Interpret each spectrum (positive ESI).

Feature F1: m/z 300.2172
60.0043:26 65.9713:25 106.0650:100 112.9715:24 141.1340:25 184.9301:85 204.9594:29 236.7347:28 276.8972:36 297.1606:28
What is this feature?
Ion formula probably C16H30NO4+. RT = 12.9 min

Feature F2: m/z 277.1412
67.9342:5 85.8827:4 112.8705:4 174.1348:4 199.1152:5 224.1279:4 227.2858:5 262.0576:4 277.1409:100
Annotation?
Ion formula C14H22NaO4+; adduct and structure open. Another ion of the same compound would help confirm this. RT = 13.0 min

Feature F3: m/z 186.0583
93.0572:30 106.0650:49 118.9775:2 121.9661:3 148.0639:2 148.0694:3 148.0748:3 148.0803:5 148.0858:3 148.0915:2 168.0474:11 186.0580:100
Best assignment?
Ion C8H12NO2S+, likely [M+H]+ of C8H11NO2S; structure open. This scan alone may not settle the call. RT = 13.0 min.
Assigned peaks: m/z 93.0572 C6H7N+• | m/z 106.0650 C7H8N+ (CH4O2S lost) | m/z 168.0474 C8H10NOS+ (H2O lost) | m/z 186.0580 precursor

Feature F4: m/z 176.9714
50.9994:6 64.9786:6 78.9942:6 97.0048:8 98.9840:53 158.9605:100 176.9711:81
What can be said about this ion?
[M+H]+ of CH6O6P2; best candidate, uncertain: Medronic acid, O=P(O)(O)CP(=O)(O)O. RT = 13.0 min.
Assigned peaks: m/z 97.0048 CH6O3P+ (HPO3 lost) | m/z 158.9605 CH5O5P2+ (H2O lost) | m/z 176.9711 precursor
Possible structures for CH6O6P2 [M+H]+ (probability): 0.64 Medronic acid, O=P(O)(O)CP(=O)(O)O | 0.36 something else

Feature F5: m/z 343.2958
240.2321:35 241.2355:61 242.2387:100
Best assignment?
Ion formula C19H39N2O3+; adduct and structure open. Some main peaks are unassigned, so the spectrum may be mixed. RT = 13.1 min

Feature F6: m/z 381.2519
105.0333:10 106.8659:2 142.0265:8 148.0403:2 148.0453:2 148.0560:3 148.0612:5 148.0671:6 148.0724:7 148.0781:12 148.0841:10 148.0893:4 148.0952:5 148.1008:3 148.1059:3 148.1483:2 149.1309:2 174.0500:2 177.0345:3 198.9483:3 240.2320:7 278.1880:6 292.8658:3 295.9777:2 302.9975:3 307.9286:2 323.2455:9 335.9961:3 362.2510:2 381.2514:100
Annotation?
Ion formula probably C22H34N2NaO2+. This scan alone may not settle the call. RT = 13.1 min

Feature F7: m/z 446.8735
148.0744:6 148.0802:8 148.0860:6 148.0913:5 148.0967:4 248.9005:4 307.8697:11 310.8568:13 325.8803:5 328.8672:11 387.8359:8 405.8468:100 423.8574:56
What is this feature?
Likely inorganic or metal-containing ion. RT = 13.1 min

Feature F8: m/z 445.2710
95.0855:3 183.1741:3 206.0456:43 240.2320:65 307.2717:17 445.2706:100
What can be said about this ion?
[M+Na]+ of C20H42N2O5S; probably CCCCCCCCCCCC(=O)NCCC[N+](C)(C)CC(O)CS(=O)(=O)[O-] or a near isomer. RT = 13.2 min.
Assigned peaks: m/z 95.0855 C7H11+ | m/z 183.1741 C12H23O+ | m/z 206.0456 C5H13NNaO4S+ | m/z 240.2320 C15H30NO+ | m/z 307.2717 C17H36N2NaO+ | m/z 445.2706 precursor
Possible structures for C20H42N2O5S [M+Na]+ (probability): 0.78 CCCCCCCCCCCC(=O)NCCC[N+](C)(C)CC(O)CS(=O)(=O)[O-] | 0.22 something else

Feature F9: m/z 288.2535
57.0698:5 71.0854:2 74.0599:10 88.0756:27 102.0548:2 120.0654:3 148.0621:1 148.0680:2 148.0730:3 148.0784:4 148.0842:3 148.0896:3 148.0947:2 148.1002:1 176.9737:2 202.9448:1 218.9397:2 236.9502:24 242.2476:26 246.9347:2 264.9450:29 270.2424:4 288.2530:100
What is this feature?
Ion formula C16H34NO3+; adduct and structure open. Class: Carboxylic acids and derivatives. RT = 13.2 min.
Assigned peaks: m/z 57.0698 C4H9+ | m/z 71.0854 C5H11+ | m/z 74.0599 C3H8NO+ | m/z 88.0756 C4H10NO+ | m/z 102.0548 C4H8NO2+ | m/z 120.0654 C4H10NO3+ | m/z 242.2476 C15H32NO+ (CH2O2 lost) | m/z 270.2424 C16H32NO2+ (H2O lost) | m/z 288.2530 precursor

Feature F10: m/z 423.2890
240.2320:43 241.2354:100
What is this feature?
Ion formula C20H43N2O5S+; adduct and structure open. RT = 13.2 min

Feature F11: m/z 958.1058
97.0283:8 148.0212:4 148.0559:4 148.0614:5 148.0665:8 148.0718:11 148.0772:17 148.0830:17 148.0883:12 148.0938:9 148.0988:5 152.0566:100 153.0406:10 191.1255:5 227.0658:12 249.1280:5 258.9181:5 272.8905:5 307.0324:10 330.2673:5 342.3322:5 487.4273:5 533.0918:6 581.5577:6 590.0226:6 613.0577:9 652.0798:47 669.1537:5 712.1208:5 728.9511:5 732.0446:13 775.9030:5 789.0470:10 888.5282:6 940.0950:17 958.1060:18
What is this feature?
[M]+ of C28H35N9O23P3; a weak lead is Nc1nc2c(ncn2C2OC(COP(=O)(O)OC3C(CO[P+](=O)O)OC(n4ccc(=O)[nH]c4=O)C3O)C(OP(=O)(O)OCC3OC(n4ccc(=O)[nH]c4=O)C(O)C3O)C2O)c(=O)[nH]1 or something close to it. RT = 13.2 min.
Assigned peaks: m/z 97.0283 C5H5O2+ | m/z 152.0566 C5H6N5O+ | m/z 153.0406 C5H5N4O2+ | m/z 775.9030 C15H9N9O23P3+ | m/z 940.0950 C28H33N9O22P3+ (H2O lost) | m/z 958.1060 precursor

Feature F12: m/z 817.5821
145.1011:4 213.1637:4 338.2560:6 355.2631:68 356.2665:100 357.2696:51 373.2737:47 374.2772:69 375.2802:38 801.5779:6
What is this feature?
Ion formula C48H81O10+; adduct and structure open. Some main peaks are unassigned, so the spectrum may be mixed. RT = 13.5 min

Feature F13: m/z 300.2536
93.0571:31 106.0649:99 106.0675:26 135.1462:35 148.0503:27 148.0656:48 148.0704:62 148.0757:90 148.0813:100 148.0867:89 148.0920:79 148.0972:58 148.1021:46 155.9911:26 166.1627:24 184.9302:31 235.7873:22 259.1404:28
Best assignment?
Ion formula probably C17H34NO3+. This scan alone may not settle the call. RT = 13.6 min

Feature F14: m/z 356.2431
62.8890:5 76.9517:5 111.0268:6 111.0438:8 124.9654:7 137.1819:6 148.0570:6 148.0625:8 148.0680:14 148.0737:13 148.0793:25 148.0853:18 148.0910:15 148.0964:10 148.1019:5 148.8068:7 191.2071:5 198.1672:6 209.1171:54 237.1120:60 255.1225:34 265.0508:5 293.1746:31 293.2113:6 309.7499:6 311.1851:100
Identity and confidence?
Ion formula probably C19H34NO5+. This spectrum alone may not be enough to confirm it. RT = 13.7 min.
Assigned peaks: m/z 111.0438 C6H7O2+ | m/z 209.1171 C12H17O3+ | m/z 255.1225 C13H19O5+ | m/z 293.1746 C17H25O4+ (C2H9NO lost) | m/z 293.2113 C18H29O3+ (CH5NO2 lost) | m/z 311.1851 C17H27O5+ (C2H7N lost)

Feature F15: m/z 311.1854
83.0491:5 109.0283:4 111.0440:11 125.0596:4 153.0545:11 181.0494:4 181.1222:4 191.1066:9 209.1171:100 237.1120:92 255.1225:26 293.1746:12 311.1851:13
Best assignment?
Ion formula probably C17H27O5+. RT = 13.7 min.
Assigned peaks: m/z 83.0491 C5H7O+ | m/z 109.0283 C6H5O2+ | m/z 111.0440 C6H7O2+ | m/z 125.0596 C7H9O2+ | m/z 153.0545 C8H9O3+ | m/z 181.0494 C9H9O4+ | m/z 181.1222 C11H17O2+ | m/z 191.1066 C12H15O2+ | m/z 209.1171 C12H17O3+ | m/z 237.1120 C13H17O4+ (C4H10O lost) | m/z 255.1225 C13H19O5+ (C4H8 lost) | m/z 293.1746 C17H25O4+ (H2O lost) | m/z 311.1851 precursor

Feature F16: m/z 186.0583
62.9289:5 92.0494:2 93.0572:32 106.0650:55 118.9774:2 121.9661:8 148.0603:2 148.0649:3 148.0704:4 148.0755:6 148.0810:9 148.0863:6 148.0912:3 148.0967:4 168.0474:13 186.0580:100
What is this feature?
Ion formula probably C8H12NO2S+. This spectrum alone may not be enough to confirm it. RT = 13.9 min.
Assigned peaks: m/z 92.0494 C6H6N+ (C2H6O2S lost) | m/z 93.0572 C6H7N+• | m/z 106.0650 C7H8N+ (CH4O2S lost) | m/z 168.0474 C8H10NOS+ (H2O lost) | m/z 186.0580 precursor

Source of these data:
Organism: Escherichia coli
Instrument: Orbitrap Fusion Lumos
Preparation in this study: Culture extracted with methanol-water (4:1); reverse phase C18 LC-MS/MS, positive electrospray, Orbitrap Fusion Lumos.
Treatment: cholic acid and deoxycholic acid
Strain: BL21(DE3)
Method: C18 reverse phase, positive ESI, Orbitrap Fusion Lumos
Material: bacterial culture
Bile acid set: unconjugated (CD)
Extract: methanol-water (4:1)
Genotype: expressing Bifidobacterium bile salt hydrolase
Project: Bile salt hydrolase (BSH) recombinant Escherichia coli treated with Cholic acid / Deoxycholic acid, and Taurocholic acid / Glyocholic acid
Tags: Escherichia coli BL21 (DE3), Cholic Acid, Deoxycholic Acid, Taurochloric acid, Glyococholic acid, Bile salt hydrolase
